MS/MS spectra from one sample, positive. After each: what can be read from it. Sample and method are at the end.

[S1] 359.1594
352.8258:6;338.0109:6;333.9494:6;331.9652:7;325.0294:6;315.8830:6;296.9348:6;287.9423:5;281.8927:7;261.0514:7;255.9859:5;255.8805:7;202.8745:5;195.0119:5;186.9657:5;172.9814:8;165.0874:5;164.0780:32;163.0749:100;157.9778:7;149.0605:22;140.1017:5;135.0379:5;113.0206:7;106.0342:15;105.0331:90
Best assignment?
Ion formula probably C19H23N2O5+. (p = 0.80). RT = 15.6 min.
Peak formulas, by exact mass: m/z 105.0331 C7H5O+; m/z 149.0605 C9H9O2+; m/z 163.0749 C10H11O2+; m/z 165.0874 C5H13N2O4+; m/z 261.0514 C12H9N2O5+

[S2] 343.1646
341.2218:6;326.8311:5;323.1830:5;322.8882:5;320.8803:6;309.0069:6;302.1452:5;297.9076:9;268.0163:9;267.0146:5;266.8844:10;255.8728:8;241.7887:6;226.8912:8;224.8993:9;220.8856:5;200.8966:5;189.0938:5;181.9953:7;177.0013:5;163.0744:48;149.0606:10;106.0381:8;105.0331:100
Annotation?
Ion formula probably C19H23N2O4+. (p = 0.64). RT = 15.2 min.
Peak formulas, by exact mass: m/z 105.0331 C7H5O+; m/z 149.0606 C9H9O2+; m/z 163.0744 C10H11O2+

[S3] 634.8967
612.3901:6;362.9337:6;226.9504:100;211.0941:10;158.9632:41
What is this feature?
Likely inorganic or metal-containing ion. (p = 0.80). RT = 20.2 min

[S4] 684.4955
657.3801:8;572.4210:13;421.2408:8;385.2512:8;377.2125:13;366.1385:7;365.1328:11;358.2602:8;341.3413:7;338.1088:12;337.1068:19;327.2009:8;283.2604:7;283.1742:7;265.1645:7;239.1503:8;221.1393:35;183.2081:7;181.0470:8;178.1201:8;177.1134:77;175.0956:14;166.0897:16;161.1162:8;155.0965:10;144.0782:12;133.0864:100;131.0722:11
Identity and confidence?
Ranked ion formulas (unconfirmed): C36H72NNaO7P+ 0.18. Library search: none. RT = 18.8 min

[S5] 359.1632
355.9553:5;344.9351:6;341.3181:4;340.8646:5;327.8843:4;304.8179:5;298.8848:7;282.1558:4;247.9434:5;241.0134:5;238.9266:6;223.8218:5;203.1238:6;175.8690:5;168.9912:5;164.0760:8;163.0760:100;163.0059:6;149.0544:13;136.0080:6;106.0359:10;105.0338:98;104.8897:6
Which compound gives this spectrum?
Ion formula probably C19H23N2O5+. A better scan would help confirm this. (p = 0.79). RT = 16.1 min.
Peak formulas, by exact mass: m/z 105.0338 C7H5O+; m/z 149.0544 C4H9N2O4+; m/z 163.0760 C10H11O2+

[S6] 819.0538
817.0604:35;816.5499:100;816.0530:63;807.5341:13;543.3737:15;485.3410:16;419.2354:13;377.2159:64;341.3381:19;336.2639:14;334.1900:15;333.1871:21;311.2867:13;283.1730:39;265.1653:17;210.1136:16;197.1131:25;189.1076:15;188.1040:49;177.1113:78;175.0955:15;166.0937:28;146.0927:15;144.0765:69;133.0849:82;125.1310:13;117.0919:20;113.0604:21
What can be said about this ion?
Low-mass fragments fit 125.1310 C9H17+. No formula scored well. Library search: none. RT = 19.4 min

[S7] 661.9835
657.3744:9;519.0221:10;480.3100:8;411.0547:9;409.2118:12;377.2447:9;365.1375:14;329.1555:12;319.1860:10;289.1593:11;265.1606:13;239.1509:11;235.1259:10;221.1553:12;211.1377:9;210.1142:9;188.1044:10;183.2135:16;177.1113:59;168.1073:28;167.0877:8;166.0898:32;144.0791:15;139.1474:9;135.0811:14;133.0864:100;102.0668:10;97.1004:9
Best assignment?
Low-mass fragments fit 139.1474 C10H19+, 97.1004 C7H13+. No formula scored well. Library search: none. RT = 19.0 min

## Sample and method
Species named by the depositors: Colostethus panamansis
Acquired on: maXis
Medium: R2A broth
Setting: ventral skin
Extract: ethyl acetate
Dataset: 3D molecular cartography of the Panamanian rocket frog Colostethus panamansis (Dendrobatidae)
Keywords: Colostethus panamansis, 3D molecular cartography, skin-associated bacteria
